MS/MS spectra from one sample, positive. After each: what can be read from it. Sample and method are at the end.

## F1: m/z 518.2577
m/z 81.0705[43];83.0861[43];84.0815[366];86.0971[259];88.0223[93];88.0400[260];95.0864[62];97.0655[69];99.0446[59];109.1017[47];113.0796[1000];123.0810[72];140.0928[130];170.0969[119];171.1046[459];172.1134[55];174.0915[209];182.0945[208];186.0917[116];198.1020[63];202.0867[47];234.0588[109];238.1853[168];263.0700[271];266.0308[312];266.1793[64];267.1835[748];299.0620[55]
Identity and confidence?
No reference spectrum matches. No formula scored well. Low-mass fragments fit 172.1134 C12H14N+, 123.0810 C8H11O+, 99.0446 C5H7O2+, 97.0655 C6H9O+, 95.0864 C7H11+, 88.0400 C3H6NO2+, 86.0971 C5H12N+, 84.0815 C5H10N+. Possible markers: 86.0971 (leucine or isoleucine immonium), 84.0815 (lysine or pipecolate immonium). Retention 26.2 min.

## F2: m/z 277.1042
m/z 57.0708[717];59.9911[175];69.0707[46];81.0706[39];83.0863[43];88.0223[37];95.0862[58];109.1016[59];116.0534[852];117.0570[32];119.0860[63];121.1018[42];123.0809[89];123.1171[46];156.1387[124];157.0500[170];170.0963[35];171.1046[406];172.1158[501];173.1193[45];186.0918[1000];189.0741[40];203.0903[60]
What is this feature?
Ion formula probably C10H17N2O7+. The call may need more than this one scan. Some main peaks are unassigned, so the spectrum may be mixed. Retention 26.2 min.

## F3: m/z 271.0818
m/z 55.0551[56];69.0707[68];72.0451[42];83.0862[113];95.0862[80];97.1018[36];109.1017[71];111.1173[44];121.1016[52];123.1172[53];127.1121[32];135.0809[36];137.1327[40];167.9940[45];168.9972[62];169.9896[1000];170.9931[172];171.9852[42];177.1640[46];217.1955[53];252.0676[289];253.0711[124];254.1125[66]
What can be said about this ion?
Ion formula probably C12H15O7+. The call may need more than this one scan. Some main peaks are unassigned, so the spectrum may be mixed. Retention 26.2 min.

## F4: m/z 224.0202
m/z 57.0707[43];69.0707[46];81.0706[37];83.0862[36];95.0862[55];105.0340[88] "C7H5O+ (loss of C3H5NS2)";107.0861[28];109.1017[64];117.0704[39] "C9H9+ (loss of CHNOS2)";121.1017[37];123.1173[48];145.0651[479] "C10H9O+ (loss of HNS2)";146.0684[76];147.0445[31];147.1171[32];148.0217[50] "C8H6NS+ (loss of C2H4OS)";149.0237[197];149.1331[31];150.0271[29];162.0374[70] "C9H8NS+ (loss of CH2OS)";166.9861[44];167.9940[90] "C7H6NS2+ (loss of C3H4O)";171.0144[31];177.0552[55];181.0017[28];182.0097[121] "C8H8NS2+ (loss of C2H2O)";205.1017[79];224.0203[1000] "precursor"
Annotation?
Ion formula probably C10H10NOS2+. The call may need more than this one scan. Retention 26.2 min.
Structure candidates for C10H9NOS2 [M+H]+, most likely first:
0.52 1-(1,3-benzothiazol-2-ylsulfanyl)propan-2-one, CC(=O)CSc1nc2ccccc2s1
0.48 other

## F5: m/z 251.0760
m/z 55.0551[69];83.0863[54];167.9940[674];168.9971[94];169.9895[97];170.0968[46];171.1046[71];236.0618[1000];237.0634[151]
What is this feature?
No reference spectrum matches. No formula scored well. Low-mass fragments fit 83.0863 C6H11+, 55.0551 C4H7+. Retention 26.2 min.

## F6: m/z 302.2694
m/z 57.0707[329] "C4H9+";70.0659[68] "C4H8N+";71.0863[137] "C5H11+";72.0452[93] "C3H6NO+";83.0862[53] "C6H11+";85.1018[118] "C6H13+";88.0222[296];88.0764[1000] "C4H10NO+";95.0862[72] "C7H11+";106.0868[572] "C4H12NO2+ (loss of C13H24O)";109.1016[64] "C8H13+ (loss of C9H23NO3)";119.0860[79] "C9H11+ (loss of C8H25NO3)";119.9941[107];123.1173[57] "C9H15+ (loss of C8H21NO3)";160.0759[57];165.9782[124];166.9819[77];167.9740[66];171.0143[109];171.1044[79];172.0760[79];174.0917[187];203.0944[186];225.0979[67];240.2325[710] "C15H30NO+ (loss of C2H6O2)";241.2166[382] "C15H29O2+ (loss of C2H7NO)";241.2369[229];302.2690[136] "precursor"
Identity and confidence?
Ion C17H36NO3+, likely [M+H]+ of C17H35NO3; structure open. Retention 26.2 min.
Structure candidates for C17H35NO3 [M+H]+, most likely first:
0.38 N,N-bis(2-hydroxyethyl)tridecanamide, CCCCCCCCCCCCC(=O)N(CCO)CCO
0.62 other

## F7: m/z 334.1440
m/z 57.0708[98] "C4H9+";81.0342[572] "C5H5O+";82.0375[146];84.0815[417] "C5H10N+";91.0549[125] "C7H7+";119.0859[129] "C9H11+";157.0890[161] "C11H11N+•";163.0392[289] "C9H7O3+ (loss of C12H13N)";166.9861[104];170.0967[1000];171.1035[403];172.0761[209] "C11H10NO+ (loss of C10H10O2)";172.1073[80];174.0917[679];175.0954[160];186.0919[308] "C12H12NO+ (loss of C9H8O2)";202.0867[136] "C12H12NO2+ (loss of C9H8O)";203.0940[123];234.0588[247];241.2723[106];260.1075[190] "C18H14NO+ (loss of C3H6O2)";287.0939[173];292.1254[76];302.1178[270] "C20H16NO2+ (loss of CH4O)";317.1326[223];319.1208[671] "C20H17NO3+•";320.1212[196];334.1443[986] "precursor"
Which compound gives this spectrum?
Ion formula probably C21H20NO3+. Retention 26.2 min.

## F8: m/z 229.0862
m/z 57.0707[88];58.0660[280];62.0608[59];69.0706[58];71.0863[32];81.0705[29];83.0862[33];85.1018[25];95.0861[55];105.0340[341] "C7H5O+ (loss of C7H8O2)";108.0449[38];109.1017[55];111.1174[28];130.1593[132];135.0808[297];136.0841[56];151.0392[757] "C8H7O3+ (loss of C6H6)";151.1485[27];152.0426[47];156.1388[23];165.1639[23];183.1751[28];184.0649[27];212.2376[42];229.0861[1000] "precursor"
Identity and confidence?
[M+H]+ of C14H12O3; a weak lead is oxybenzone, COc1ccc(C(=O)c2ccccc2)c(O)c1 or something close to it. Class: Benzene and substituted derivatives. Retention 26.2 min.
Structure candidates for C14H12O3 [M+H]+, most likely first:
0.32 oxybenzone, COc1ccc(C(=O)c2ccccc2)c(O)c1
0.68 other

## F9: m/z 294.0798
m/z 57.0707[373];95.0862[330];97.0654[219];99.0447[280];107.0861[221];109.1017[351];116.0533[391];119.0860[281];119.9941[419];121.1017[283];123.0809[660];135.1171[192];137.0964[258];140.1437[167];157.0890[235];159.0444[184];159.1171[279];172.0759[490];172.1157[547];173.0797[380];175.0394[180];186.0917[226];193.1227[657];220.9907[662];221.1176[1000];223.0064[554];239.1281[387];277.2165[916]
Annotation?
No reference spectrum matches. No formula scored well. Low-mass fragments fit 159.1171 C12H15+, 135.1171 C10H15+, 123.0809 C8H11O+, 121.1017 C9H13+, 119.0860 C9H11+, 109.1017 C8H13+, 107.0861 C8H11+, 99.0447 C5H7O2+, 97.0654 C6H9O+, 95.0862 C7H11+, 57.0707 C4H9+. Retention 26.2 min.

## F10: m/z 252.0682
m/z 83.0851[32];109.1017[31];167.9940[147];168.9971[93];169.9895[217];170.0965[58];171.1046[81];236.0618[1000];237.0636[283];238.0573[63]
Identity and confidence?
Ion formula probably C12H14NO3S+. A better scan would help confirm this. Retention 26.2 min.

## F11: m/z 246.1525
m/z 57.0707[1000] "C4H9+ (loss of C8H15NO2S)";58.0741[36];69.0707[34];95.0862[49] "C7H11+ (loss of C5H13NO2S)";100.0763[112] "C5H10NO+ (loss of C7H14OS)";109.1016[48] "C8H13+ (loss of C4H11NO2S)";115.0396[43];119.0860[39];124.0873[36];151.1121[37];156.1386[548] "C9H18NO+ (loss of C3H6OS)";157.1420[39];190.0648[32]
Annotation?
Ion formula probably C12H24NO2S+. Retention 26.2 min.

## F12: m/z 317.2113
m/z 57.0707[299] "C4H9+";60.0452[176];69.0707[330] "C5H9+";81.0706[260] "C6H9+";83.0863[316] "C6H11+";87.0449[164] "C4H7O2+";95.0862[418] "C7H11+";97.1019[219] "C7H13+";109.1017[342] "C8H13+";111.0810[253] "C7H11O+";119.0860[237] "C9H11+ (loss of C11H18O3)";121.1016[185] "C9H13+ (loss of C11H16O3)";123.1172[292] "C9H15+ (loss of C11H14O3)";147.1172[245] "C11H15+ (loss of C9H14O3)";161.1326[173] "C12H17+ (loss of C8H12O3)";170.0966[351];172.0762[181];174.0917[1000];186.0916[377];202.0863[203];234.0590[341];235.0659[166];243.2109[157];253.1954[394] "C19H25+ (loss of CH2O2 + H2O)";261.1095[214];271.2058[832];299.2013[165] "C20H27O2+ (loss of H2O)";317.2108[361] "precursor"
What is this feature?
Ion formula C20H29O3+; adduct and structure open. Retention 26.2 min.

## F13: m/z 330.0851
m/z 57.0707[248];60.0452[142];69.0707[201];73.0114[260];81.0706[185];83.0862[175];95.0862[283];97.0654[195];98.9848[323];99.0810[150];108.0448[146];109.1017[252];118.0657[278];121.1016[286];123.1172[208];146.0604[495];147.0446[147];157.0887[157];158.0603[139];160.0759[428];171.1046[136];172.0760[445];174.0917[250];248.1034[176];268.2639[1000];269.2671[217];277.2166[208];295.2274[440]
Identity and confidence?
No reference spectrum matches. No formula scored well. Low-mass fragments fit 123.1172 C9H15+, 121.1016 C9H13+, 118.0657 C8H8N+, 109.1017 C8H13+, 108.0448 C6H6NO+, 99.0810 C6H11O+, 97.0654 C6H9O+, 95.0862 C7H11+, 83.0862 C6H11+, 81.0706 C6H9+, 69.0707 C5H9+, 60.0452 C2H6NO+, 57.0707 C4H9+. Retention 26.2 min.

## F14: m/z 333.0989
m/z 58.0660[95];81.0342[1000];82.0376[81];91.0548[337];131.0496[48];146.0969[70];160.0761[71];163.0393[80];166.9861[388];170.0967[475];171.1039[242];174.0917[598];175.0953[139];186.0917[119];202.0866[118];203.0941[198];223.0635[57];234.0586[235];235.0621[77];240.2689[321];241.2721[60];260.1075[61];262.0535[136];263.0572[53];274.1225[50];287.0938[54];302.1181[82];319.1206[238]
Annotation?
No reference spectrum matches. Formula candidates: C18H13N4O3+ 0.27. Low-mass fragments fit 146.0969 C10H12N+, 91.0548 C7H7+, 81.0342 C5H5O+, 58.0660 C3H8N+. Possible markers: 91.0548 (benzyl or tropylium). Retention 26.2 min.

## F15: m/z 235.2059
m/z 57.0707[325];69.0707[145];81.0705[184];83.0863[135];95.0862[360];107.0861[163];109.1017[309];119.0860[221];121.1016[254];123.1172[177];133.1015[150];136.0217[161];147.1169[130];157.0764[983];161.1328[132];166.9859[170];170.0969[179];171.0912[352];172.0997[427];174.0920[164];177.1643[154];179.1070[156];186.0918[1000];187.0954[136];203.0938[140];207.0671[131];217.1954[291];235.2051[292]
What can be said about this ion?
Ion formula C16H27O+; adduct and structure open. Retention 26.2 min.

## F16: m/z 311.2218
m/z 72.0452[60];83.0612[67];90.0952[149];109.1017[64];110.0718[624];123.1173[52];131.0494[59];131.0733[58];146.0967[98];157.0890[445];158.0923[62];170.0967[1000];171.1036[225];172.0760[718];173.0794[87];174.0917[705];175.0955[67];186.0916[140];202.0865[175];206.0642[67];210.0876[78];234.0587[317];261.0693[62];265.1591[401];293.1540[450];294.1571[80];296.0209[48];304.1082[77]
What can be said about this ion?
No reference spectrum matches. No formula scored well. Low-mass fragments fit 146.0967 C10H12N+, 123.1173 C9H15+, 110.0718 C5H8N3+, 109.1017 C8H13+, 83.0612 C4H7N2+, 72.0452 C3H6NO+. Possible markers: 110.0718 (histidine immonium). Retention 26.2 min.

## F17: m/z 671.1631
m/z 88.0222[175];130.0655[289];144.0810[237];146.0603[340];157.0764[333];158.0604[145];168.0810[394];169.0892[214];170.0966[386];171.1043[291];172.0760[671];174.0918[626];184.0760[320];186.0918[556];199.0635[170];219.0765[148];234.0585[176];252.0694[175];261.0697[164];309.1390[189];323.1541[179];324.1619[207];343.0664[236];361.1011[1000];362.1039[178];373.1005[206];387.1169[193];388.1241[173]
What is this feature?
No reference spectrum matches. No formula scored well. Low-mass fragments fit 157.0764 C10H9N2+, 144.0810 C10H10N+, 130.0655 C9H8N+. Possible markers: 130.0655 (indole methylene). Retention 26.1 min.

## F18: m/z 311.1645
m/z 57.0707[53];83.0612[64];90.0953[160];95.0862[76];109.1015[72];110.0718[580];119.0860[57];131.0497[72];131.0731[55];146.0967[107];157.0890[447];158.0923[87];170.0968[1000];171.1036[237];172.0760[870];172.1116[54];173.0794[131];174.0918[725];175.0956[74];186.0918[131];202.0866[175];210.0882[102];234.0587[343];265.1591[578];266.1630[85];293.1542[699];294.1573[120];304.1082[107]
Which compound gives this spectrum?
Ion formula probably C20H23O3+. Some main peaks are unassigned, so the spectrum may be mixed. Retention 26.2 min.

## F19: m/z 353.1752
m/z 57.0707[220] "C4H9+";88.0223[127];91.0548[177] "C7H7+";95.0862[172] "C7H11+";97.0655[263] "C6H9O+";99.0447[144] "C5H7O2+";105.0341[145] "C7H5O+";109.1017[219] "C8H13+";119.0860[979] "C9H11+";121.1016[199] "C9H13+";123.0809[991] "C8H11O+";131.0859[1000] "C10H11+";137.0966[112] "C9H13O+";145.0285[115] "C9H5O2+";149.0965[249] "C10H13O+";159.0807[758] "C11H11O+ (loss of C11H14O3)";170.0967[172];171.1047[175];172.0759[224];174.0917[412];177.0914[205] "C11H13O2+ (loss of C11H12O2)";181.1226[140] "C11H17O2+ (loss of C11H8O2)";186.0917[128];203.0768[117];203.0945[289];249.1644[148] "C19H21+ (loss of C3H4O4)";307.1467[210];308.1463[159]
Best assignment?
Ion formula probably C22H25O4+. Retention 26.2 min.

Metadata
Source given for the study: environmental samples
Study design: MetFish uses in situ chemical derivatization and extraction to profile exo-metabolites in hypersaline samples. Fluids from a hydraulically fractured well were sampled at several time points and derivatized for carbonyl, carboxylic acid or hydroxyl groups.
Method: amino acid targeted analysis
Material: fracking fluid
Dataset: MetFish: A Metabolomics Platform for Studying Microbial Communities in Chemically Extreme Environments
